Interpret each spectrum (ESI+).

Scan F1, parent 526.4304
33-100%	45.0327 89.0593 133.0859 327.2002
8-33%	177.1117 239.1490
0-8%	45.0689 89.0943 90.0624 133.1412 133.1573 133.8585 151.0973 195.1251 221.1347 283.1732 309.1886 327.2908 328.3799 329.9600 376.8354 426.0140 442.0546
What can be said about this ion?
Likely formula C27H56O8 ([M+NH4]+, ion C27H60NO8+). Confidence 0.85. Elutes at 237 s.
Annotated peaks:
45.0327 C2H5O+
239.1490 C10H23O6+
283.1732 C12H27O7+
327.2002 C14H31O8+
Structure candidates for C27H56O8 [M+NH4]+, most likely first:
0.26 CCCCCCCCCCCCCOCCOCCOCCOCCOCCOCCOCCO
0.06 CCCCCCCCCCCC(C)OCCOCCOCCOCCOCCOCCOCCO (in silico)
0.68 none of these

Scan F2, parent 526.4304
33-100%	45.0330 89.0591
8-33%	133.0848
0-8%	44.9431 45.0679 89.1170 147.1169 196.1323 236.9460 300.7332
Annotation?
Likely formula C27H56O8 ([M+NH4]+, ion C27H60NO8+). Confidence 0.71. Elutes at 237 s.
Annotated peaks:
45.0330 C2H5O+
147.1169 C11H15+
196.1323 C11H18NO2+
Structure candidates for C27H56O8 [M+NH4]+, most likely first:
0.12 CCCCCCCCCCCCCOCCOCCOCCOCCOCCOCCOCCO
0.88 none of these

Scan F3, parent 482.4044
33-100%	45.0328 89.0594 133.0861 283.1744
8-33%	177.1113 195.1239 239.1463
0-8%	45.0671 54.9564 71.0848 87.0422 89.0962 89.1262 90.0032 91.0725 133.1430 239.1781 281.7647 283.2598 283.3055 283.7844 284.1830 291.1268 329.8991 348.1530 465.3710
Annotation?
Likely formula C25H52O7 ([M+NH4]+, ion C25H56NO7+). Confidence 0.85. Elutes at 237 s.
Annotated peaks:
45.0328 C2H5O+
283.1744 C12H27O7+
Structure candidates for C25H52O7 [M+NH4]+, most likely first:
0.12 CCCCCCCCCCCCCOCCOCCOCCOCCOCCOCCO
0.07 CCCCCCCCCCCC(C)OCCOCCOCCOCCOCCOCCO (in silico)
0.81 none of these

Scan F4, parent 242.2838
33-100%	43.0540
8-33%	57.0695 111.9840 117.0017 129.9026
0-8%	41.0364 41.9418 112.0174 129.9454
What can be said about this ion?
Ion formula C16H36N+; adduct and structure open. Likely class: Organonitrogen compounds. A better scan would help confirm this. Confidence 0.98. Elutes at 240 s.
Annotated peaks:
43.0540 C3H7+
57.0695 C4H9+

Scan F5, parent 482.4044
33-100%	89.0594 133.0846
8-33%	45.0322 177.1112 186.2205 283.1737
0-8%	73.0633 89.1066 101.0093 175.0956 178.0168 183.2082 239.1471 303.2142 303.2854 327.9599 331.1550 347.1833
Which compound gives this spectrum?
Likely formula C25H52O7 ([M+NH4]+, ion C25H56NO7+). Confidence 0.90. Elutes at 241 s.
Annotated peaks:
45.0322 C2H5O+
186.2205 C12H28N+
283.1737 C12H27O7+
Structure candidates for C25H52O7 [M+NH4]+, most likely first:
0.28 CCCCCCCCCCCCCOCCOCCOCCOCCOCCOCCO
0.06 CCCCCCCCCCCC(C)OCCOCCOCCOCCOCCOCCO (in silico)
0.66 none of these

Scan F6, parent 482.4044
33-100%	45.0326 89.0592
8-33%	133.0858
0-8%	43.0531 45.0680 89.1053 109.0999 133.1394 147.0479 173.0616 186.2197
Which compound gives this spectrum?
Best ion formula, uncertain: C25H56NO7+. Confidence 0.64. Elutes at 242 s.
Annotated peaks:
43.0531 C3H7+
45.0326 C2H5O+
109.0999 C8H13+
Structure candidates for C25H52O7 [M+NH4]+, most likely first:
0.30 CCCCCCCCCCCCCOCCOCCOCCOCCOCCOCCO
0.70 none of these

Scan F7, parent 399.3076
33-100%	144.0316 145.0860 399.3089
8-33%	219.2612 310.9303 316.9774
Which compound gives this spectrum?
Ion formula C21H44NaO5+; adduct and structure open. Another ion of the same compound would help confirm this. Elutes at 243 s.

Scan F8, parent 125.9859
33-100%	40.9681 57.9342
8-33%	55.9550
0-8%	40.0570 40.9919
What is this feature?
Reads as inorganic or metal-containing ion. A better scan would help confirm this. Confidence 0.67. Elutes at 244 s.

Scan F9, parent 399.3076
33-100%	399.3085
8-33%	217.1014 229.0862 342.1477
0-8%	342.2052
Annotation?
Best ion formula, uncertain: C21H44NaO5+. Another ion of the same compound would help confirm this. Elutes at 247 s.

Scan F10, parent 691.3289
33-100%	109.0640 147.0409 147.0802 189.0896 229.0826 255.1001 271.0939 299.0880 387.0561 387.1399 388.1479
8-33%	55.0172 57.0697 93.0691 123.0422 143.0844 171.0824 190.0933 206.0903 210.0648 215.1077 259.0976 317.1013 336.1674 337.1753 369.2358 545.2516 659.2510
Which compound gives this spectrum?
By mass alone: 93.0691 C7H9+, 57.0697 C4H9+, 55.0172 C3H3O+. Elutes at 247 s.

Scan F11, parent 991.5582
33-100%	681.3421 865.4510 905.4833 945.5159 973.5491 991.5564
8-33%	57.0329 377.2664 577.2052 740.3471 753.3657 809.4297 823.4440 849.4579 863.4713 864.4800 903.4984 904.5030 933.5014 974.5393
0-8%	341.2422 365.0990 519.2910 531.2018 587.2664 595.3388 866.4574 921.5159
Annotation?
Precursor loses H2O to 973.5491, C2H6O to 945.5159. By mass alone: 57.0329 C3H5O+. Elutes at 248 s.

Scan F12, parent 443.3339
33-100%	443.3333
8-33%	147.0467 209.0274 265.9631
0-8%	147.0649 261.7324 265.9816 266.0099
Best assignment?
Best ion formula, uncertain: C23H48NaO6+. Another ion of the same compound would help confirm this. Elutes at 250 s.

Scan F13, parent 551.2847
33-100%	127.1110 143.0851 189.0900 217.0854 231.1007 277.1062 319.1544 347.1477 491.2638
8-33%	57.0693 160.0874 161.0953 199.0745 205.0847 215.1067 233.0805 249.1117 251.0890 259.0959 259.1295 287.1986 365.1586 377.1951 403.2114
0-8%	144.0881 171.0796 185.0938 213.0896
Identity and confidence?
Best ion formula, uncertain: C29H43O10+. Confidence 0.78. Elutes at 256 s.
Annotated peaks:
57.0693 C4H9+
127.1110 C8H15O+
143.0851 C11H11+
161.0953 C11H13O+
171.0796 C12H11O+
189.0900 C12H13O2+
199.0745 C13H11O2+
205.0847 C12H13O3+
213.0896 C14H13O2+
215.1067 C14H15O2+
217.0854 C13H13O3+
231.1007 C14H15O3+
233.0805 C13H13O4+
249.1117 C14H17O4+
251.0890 C13H15O5+
259.0959 C15H15O4+
277.1062 C15H17O5+
287.1986 C19H27O2+
319.1544 C18H23O5+
347.1477 C19H23O6+
365.1586 C19H25O7+
377.1951 C21H29O6+
403.2114 C23H31O6+
491.2638 C27H39O8+ (C2H4O2 lost)

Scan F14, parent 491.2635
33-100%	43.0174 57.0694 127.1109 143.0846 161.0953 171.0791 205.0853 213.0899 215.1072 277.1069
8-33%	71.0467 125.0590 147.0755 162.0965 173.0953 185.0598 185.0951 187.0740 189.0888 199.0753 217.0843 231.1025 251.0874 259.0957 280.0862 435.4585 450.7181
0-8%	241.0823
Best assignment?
Likely formula C27H38O8 ([M+H]+, ion C27H39O8+). A better scan would help confirm this. Confidence 0.76. Elutes at 257 s.
Annotated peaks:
43.0174 C2H3O+
57.0694 C4H9+
125.0590 C7H9O2+
127.1109 C8H15O+
143.0846 C11H11+
161.0953 C11H13O+
171.0791 C12H11O+
173.0953 C12H13O+
185.0598 C12H9O2+
185.0951 C13H13O+
187.0740 C12H11O2+
199.0753 C13H11O2+
205.0853 C12H13O3+
213.0899 C14H13O2+
215.1072 C14H15O2+
217.0843 C13H13O3+
231.1025 C14H15O3+
259.0957 C15H15O4+
277.1069 C15H17O5+

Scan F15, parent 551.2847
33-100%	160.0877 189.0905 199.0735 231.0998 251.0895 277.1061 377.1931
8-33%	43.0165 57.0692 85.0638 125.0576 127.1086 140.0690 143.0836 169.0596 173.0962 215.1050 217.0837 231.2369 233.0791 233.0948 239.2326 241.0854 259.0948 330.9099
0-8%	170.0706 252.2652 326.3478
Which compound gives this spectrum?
Likely formula C29H42O10 ([M+H]+, ion C29H43O10+). Confidence 0.76. Elutes at 259 s.
Annotated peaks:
57.0692 C4H9+
85.0638 C5H9O+
160.0877 C11H12O+•
173.0962 C12H13O+
189.0905 C12H13O2+
199.0735 C13H11O2+
215.1050 C14H15O2+
217.0837 C13H13O3+
231.0998 C14H15O3+
233.0791 C13H13O4+
233.0948 C17H13O+
241.0854 C15H13O3+
251.0895 C13H15O5+
259.0948 C15H15O4+
277.1061 C15H17O5+
377.1931 C21H29O6+
Structure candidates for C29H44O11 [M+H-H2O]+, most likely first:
0.11 CCCCCCCC(=O)OC1C(O)C(C)=C2C1C(C)(OC(C)=O)CC(OC(=O)CCC)C1(O)C2OC(=O)C1(C)O
0.89 none of these

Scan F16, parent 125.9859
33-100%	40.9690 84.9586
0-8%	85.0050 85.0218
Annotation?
Reads as inorganic or metal-containing ion. Confidence 0.80. Elutes at 260 s.

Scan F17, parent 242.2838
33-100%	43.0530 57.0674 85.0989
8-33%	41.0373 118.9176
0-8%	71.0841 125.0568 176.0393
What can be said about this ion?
Ion formula C16H36N+; adduct and structure open. A better scan would help confirm this. Much of the strong signal is not assigned to this ion. Elutes at 261 s.

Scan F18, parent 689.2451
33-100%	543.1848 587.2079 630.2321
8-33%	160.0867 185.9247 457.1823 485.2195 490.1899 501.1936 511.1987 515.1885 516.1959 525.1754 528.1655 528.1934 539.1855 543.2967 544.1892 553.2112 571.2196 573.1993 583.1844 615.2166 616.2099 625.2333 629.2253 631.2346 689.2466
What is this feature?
Precursor loses C2H4O2 to 629.2253, C6H10O4 to 543.1848. Elutes at 262 s.

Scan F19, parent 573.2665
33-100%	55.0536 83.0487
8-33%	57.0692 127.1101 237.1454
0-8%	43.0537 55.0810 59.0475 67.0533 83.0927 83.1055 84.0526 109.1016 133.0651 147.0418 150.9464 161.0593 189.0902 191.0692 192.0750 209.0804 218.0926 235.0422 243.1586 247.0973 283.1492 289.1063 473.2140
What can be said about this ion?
Likely Neohelmanthicin B, CC=C(C)C(=O)OC(c1cc(OC)c2c(c1)OCO2)C(C)OC(=O)C(C)(O)C(C)OC(=O)CCCCCCC (C29H42O10, [M+Na]+). Confidence 0.77. Elutes at 267 s.
Annotated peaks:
55.0536 C4H7+
57.0692 C4H9+
83.0487 C5H7O+ (*C(=O)C(C)=CC)
109.1016 C8H13+
191.0692 C11H11O3+
209.0804 C11H13O4+
237.1454 C12H22NaO3+
243.1586 C13H23O4+ (*C(=O)C(C)(O)C(C)OC(=O)CCCCCCC)
Structure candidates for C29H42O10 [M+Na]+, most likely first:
0.77 Neohelmanthicin B, CC=C(C)C(=O)OC(c1cc(OC)c2c(c1)OCO2)C(C)OC(=O)C(C)(O)C(C)OC(=O)CCCCCCC
0.23 none of these

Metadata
Sample origin: Thapsia garganica
Preparation in this study: Tissues snap frozen, stored at -20C, extracted and analysed by LC-MS on an Agilent 6545 Q-TOF.
Dataset: Thapsia Chemical Defense
MassIVE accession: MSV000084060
